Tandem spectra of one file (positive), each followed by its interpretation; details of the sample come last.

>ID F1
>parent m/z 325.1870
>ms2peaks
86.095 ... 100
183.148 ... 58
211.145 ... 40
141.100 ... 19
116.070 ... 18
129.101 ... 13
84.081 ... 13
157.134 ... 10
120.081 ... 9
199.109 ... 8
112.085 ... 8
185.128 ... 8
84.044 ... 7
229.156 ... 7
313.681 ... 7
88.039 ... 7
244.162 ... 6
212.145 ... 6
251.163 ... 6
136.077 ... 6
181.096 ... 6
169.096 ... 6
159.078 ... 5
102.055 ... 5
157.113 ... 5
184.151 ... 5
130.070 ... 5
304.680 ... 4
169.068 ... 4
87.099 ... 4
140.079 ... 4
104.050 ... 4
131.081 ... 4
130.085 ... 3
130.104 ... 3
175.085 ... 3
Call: Fragments with one fitting formula: 157.134 C8H17N2O+, 116.070 C5H10NO2+, 88.039 C3H6NO2+, 86.095 C5H12N+, 84.081 C5H10N+, 84.044 C4H6NO+. Tentative formulas, best first: C15H25N4O4+ (77% of fragment height). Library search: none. Elutes at 126 s.

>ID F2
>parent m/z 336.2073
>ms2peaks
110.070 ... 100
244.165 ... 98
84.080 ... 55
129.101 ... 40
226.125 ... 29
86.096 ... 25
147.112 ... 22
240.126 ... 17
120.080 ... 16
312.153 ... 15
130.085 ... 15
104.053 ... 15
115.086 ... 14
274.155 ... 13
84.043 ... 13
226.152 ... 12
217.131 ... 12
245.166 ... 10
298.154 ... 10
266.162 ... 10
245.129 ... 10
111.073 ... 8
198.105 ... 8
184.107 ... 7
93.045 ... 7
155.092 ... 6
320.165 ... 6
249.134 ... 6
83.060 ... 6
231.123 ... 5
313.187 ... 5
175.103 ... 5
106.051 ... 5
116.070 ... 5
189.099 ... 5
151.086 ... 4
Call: Fragments with one fitting formula: 115.086 C5H11N2O+, 86.096 C5H12N+, 84.080 C5H10N+, 83.060 C4H7N2+. No confident formula. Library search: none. Elutes at 128 s.

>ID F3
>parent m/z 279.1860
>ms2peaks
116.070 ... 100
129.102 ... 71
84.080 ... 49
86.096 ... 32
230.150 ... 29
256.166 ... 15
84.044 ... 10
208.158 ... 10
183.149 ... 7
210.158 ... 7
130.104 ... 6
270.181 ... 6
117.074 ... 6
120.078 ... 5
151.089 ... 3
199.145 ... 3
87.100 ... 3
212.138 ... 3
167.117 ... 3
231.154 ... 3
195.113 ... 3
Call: Best ion formula, uncertain: C19H23N2+. This scan alone may not settle the call. Some main peaks are unassigned, so the spectrum may be mixed. Elutes at 129 s.

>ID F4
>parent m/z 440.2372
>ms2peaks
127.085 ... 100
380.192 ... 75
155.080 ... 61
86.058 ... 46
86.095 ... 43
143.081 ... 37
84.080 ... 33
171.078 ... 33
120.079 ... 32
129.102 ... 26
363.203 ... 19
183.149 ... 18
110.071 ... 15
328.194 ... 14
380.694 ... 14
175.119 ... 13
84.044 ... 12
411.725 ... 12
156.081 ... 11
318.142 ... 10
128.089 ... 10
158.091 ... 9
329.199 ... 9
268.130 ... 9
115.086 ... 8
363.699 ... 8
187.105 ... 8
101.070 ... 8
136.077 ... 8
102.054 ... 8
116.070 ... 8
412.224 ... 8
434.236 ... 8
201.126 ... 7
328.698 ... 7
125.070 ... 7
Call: Fragments with one fitting formula: 116.070 C5H10NO2+, 115.086 C5H11N2O+, 102.054 C4H8NO2+, 101.070 C4H9N2O+, 86.095 C5H12N+, 84.080 C5H10N+, 84.044 C4H6NO+. No confident formula. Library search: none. Elutes at 131 s.

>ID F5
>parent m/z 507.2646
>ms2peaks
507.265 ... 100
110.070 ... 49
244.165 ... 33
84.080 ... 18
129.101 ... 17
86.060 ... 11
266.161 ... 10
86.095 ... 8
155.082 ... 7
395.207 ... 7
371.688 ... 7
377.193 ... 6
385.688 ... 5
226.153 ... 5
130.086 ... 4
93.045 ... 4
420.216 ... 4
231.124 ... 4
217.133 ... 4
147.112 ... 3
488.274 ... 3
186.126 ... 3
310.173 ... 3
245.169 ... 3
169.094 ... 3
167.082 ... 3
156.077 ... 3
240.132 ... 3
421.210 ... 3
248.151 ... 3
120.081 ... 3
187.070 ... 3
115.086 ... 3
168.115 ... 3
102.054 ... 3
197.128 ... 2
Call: Fragments with one fitting formula: 147.112 C6H15N2O2+, 115.086 C5H11N2O+, 102.054 C4H8NO2+, 86.095 C5H12N+, 86.060 C4H8NO+, 84.080 C5H10N+. No confident formula. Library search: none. Elutes at 127 s.

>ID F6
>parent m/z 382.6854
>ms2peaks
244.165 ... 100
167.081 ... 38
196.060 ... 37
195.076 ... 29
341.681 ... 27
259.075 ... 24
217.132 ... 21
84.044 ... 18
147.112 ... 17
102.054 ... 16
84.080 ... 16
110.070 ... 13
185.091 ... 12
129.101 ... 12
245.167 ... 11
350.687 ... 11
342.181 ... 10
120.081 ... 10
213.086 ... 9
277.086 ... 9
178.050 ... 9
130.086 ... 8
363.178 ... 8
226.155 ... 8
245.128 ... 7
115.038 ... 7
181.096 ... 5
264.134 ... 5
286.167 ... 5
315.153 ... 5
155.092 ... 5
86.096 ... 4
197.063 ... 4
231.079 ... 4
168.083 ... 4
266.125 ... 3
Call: Fragments with one fitting formula: 102.054 C4H8NO2+, 84.080 C5H10N+, 84.044 C4H6NO+. No confident formula. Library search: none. Elutes at 128 s.

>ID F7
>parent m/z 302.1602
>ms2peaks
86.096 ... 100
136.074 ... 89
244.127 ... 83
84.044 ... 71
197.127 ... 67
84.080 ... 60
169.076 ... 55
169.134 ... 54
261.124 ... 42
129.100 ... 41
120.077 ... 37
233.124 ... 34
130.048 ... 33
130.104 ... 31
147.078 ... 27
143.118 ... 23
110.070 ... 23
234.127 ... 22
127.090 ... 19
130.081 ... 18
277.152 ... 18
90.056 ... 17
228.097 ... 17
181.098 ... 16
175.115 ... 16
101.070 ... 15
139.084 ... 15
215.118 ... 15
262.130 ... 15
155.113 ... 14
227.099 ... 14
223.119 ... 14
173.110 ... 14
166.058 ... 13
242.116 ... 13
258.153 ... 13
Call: Fragments with one fitting formula: 143.118 C7H15N2O+, 101.070 C4H9N2O+, 86.096 C5H12N+, 84.080 C5H10N+, 84.044 C4H6NO+. No confident formula. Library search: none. Elutes at 135 s.

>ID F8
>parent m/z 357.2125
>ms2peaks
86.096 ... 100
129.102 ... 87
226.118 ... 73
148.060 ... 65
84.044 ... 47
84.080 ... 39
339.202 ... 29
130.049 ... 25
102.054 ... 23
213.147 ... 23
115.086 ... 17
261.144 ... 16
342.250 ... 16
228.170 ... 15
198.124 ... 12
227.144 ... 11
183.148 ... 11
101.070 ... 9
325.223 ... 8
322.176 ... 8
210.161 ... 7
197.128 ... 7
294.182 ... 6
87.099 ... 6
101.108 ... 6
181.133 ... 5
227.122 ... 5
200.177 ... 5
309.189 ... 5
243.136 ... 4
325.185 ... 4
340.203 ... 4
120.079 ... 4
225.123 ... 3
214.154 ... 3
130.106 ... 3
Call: Likely formula C16H28N4O5 ([M+H]+, ion C16H29N4O5+). Elutes at 134 s.
Assigned peaks: 339.202 C16H27N4O4+ loss of H2O; 325.185 C15H25N4O4+ loss of CH4O; 322.176 C16H24N3O4+ loss of H2O + NH3; 309.189 C15H25N4O3+ loss of CH4O2; 294.182 C15H24N3O3+ loss of CH5NO2; 261.144 C11H21N2O5+ loss of C5H8N2; 228.170 C11H22N3O2+ loss of C5H7NO3; 226.118 C10H16N3O3+ loss of C6H13NO2; 213.147 C12H21O3+ loss of C4H8N4O2; 197.128 C10H17N2O2+ loss of C6H12N2O3; 183.148 C10H19N2O+ loss of C6H10N2O4; 181.133 C10H17N2O+ loss of C6H12N2O4; 148.060 C5H10NO4+; 130.049 C5H8NO3+; 115.086 C5H11N2O+; 102.054 C4H8NO2+; 101.108 C5H13N2+; 101.070 C4H9N2O+; 86.096 C5H12N+; 84.080 C5H10N+; 84.044 C4H6NO+

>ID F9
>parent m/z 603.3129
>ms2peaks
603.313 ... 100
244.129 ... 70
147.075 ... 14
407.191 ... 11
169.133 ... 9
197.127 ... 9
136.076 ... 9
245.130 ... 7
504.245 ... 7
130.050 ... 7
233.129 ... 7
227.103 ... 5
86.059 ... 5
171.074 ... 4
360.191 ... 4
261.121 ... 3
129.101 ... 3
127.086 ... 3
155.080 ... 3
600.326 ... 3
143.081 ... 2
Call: Likely CC(C)C(N)C(=O)N1CCCC1C(=O)NC(Cc1ccc(O)cc1)C(=O)N1CCCC1C(=O)NC(CCC(N)=O)C(=O)O or a close isomer (C29H42N6O8, [M+H]+). Class: Polypeptides. Elutes at 134 s.
Assigned peaks: 603.313 C29H43N6O8+ (precursor); 504.245 C24H34N5O7+ loss of C5H9NO; 407.191 C19H27N4O6+ loss of C10H16N2O2; 360.191 C19H26N3O4+; 244.129 C10H18N3O4+; 233.129 C13H17N2O2+; 197.127 C10H17N2O2+; 169.133 C9H17N2O+; 147.075 C5H11N2O3+; 136.076 C8H10NO+; 130.050 C5H8NO3+; 127.086 C6H11N2O+; 86.059 C4H8NO+
Ranked candidates for C29H42N6O8 [M+H]+: CC(C)C(N)C(=O)N1CCCC1C(=O)NC(Cc1ccc(O)cc1)C(=O)N1CCCC1C(=O)NC(CCC(N)=O)C(=O)O: 76%; none of these: 24%

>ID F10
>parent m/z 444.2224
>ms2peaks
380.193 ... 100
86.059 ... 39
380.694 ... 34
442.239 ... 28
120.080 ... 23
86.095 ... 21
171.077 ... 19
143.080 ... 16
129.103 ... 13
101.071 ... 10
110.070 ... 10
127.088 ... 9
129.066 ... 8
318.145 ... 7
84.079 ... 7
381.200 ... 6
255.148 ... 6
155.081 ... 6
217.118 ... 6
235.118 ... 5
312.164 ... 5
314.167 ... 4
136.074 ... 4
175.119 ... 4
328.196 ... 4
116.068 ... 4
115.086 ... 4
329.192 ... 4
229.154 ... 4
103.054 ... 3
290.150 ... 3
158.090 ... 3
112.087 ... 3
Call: Fragments with one fitting formula: 101.071 C4H9N2O+, 86.095 C5H12N+, 86.059 C4H8NO+, 84.079 C5H10N+. No confident formula. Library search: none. Elutes at 132 s.

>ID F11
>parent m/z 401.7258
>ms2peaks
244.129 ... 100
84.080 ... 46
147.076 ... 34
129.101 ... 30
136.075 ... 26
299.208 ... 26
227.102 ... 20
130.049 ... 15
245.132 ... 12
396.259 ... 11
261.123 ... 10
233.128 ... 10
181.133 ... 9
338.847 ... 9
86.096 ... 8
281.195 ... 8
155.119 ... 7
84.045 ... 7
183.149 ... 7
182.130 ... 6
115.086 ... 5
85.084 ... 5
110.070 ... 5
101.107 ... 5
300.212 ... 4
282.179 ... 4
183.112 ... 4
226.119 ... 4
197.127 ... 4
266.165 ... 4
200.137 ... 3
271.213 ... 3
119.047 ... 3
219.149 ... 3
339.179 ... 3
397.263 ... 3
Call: Fragments with one fitting formula: 155.119 C8H15N2O+, 115.086 C5H11N2O+, 86.096 C5H12N+, 84.080 C5H10N+, 84.045 C4H6NO+. No confident formula. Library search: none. Elutes at 128 s.

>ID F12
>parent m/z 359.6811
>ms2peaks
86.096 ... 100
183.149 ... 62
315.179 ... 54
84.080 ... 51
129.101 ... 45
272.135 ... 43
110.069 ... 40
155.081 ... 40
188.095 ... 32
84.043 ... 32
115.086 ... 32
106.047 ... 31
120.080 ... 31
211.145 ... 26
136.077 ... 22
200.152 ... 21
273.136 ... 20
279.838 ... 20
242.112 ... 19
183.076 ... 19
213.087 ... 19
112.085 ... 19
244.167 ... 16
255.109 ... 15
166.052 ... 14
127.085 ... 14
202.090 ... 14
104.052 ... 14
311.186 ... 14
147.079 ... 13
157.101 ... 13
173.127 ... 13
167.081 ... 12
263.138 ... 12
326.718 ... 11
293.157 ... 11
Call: Fragments with one fitting formula: 157.101 C12H13+, 115.086 C5H11N2O+, 86.096 C5H12N+, 84.080 C5H10N+. No confident formula. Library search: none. Elutes at 127 s.

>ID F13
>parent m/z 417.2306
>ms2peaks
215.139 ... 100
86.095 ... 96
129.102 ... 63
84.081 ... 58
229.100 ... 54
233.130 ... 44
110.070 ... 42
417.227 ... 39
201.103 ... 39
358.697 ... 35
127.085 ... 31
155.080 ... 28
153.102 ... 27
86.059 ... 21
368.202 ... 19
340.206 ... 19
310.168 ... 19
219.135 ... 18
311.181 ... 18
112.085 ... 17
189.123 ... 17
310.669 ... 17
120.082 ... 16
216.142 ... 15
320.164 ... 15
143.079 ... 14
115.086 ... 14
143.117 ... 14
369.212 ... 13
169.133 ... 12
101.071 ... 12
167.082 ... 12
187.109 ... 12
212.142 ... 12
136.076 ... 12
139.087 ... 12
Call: Fragments with one fitting formula: 136.076 C8H10NO+, 115.086 C5H11N2O+, 101.071 C4H9N2O+, 86.095 C5H12N+, 86.059 C4H8NO+, 84.081 C5H10N+. No confident formula. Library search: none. Elutes at 133 s.

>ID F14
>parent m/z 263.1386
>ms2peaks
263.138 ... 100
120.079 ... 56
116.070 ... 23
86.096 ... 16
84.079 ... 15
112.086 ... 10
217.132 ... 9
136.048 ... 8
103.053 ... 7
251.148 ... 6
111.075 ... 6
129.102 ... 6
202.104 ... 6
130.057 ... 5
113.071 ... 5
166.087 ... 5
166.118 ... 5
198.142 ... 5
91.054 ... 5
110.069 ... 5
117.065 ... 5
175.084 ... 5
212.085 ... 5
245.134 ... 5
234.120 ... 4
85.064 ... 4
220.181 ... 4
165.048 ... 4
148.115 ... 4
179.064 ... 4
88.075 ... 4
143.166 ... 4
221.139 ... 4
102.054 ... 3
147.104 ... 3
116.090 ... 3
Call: Likely formula C14H18N2O3 ([M+H]+, ion C14H19N2O3+). Class: Carboxylic acids and derivatives. Elutes at 132 s.
Assigned peaks: 263.138 C14H19N2O3+ (precursor); 217.132 C13H17N2O+ loss of CH2O2; 166.087 C9H12NO2+ loss of C5H7NO; 117.065 C4H9N2O2+ loss of C10H10O; 116.070 C5H10NO2+ loss of C9H9NO; 113.071 C5H9N2O+ loss of C9H10O2; 103.053 C8H7+ loss of C6H12N2O3; 102.054 C4H8NO2+ loss of C10H11NO; 91.054 C7H7+ loss of C7H12N2O3; 88.075 C4H10NO+ loss of C10H9NO2; 86.096 C5H12N+ loss of C9H7NO3; 85.064 C5H9O+ loss of C9H10N2O2

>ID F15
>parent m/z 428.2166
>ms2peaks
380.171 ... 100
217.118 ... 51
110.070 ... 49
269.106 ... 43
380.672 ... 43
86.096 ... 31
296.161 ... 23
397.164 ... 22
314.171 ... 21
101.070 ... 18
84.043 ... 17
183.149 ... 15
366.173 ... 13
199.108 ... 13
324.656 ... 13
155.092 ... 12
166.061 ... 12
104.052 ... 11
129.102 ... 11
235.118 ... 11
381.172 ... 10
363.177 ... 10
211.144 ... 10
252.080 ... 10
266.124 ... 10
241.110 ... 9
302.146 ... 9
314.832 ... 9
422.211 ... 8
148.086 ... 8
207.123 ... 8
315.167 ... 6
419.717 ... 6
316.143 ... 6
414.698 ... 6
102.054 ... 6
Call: Fragments with one fitting formula: 102.054 C4H8NO2+, 101.070 C4H9N2O+, 86.096 C5H12N+. No confident formula. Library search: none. Elutes at 134 s.

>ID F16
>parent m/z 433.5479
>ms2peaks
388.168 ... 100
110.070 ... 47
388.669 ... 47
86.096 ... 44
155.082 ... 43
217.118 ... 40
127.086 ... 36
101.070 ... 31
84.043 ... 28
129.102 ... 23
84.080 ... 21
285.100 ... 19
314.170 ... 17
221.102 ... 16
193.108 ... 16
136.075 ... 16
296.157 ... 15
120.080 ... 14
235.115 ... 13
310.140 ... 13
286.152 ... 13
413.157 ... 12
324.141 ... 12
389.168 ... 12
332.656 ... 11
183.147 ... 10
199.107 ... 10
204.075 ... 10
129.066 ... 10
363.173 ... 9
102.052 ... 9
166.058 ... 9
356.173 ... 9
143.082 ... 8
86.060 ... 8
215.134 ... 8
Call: Fragments with one fitting formula: 101.070 C4H9N2O+, 86.096 C5H12N+, 86.060 C4H8NO+, 84.080 C5H10N+. No confident formula. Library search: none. Elutes at 131 s.

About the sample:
Study organism: Homo sapiens
Mass spectrometer: maXis
Preparation in this study: Culture supernatant cleaned by Oasis HLB SPE (wash 5% methanol, elute 100% methanol); reverse phase C18 LC-MS, positive ESI, maXis Impact HD.
Method: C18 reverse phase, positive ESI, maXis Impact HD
Medium: reinforced clostridial medium
Setting: aerobic
Material: culture supernatant
Strain: Klebsiella sp. 1 1 55
Extract: SPE, 100% methanol elution
Dataset: HMP cultures full set
Accession: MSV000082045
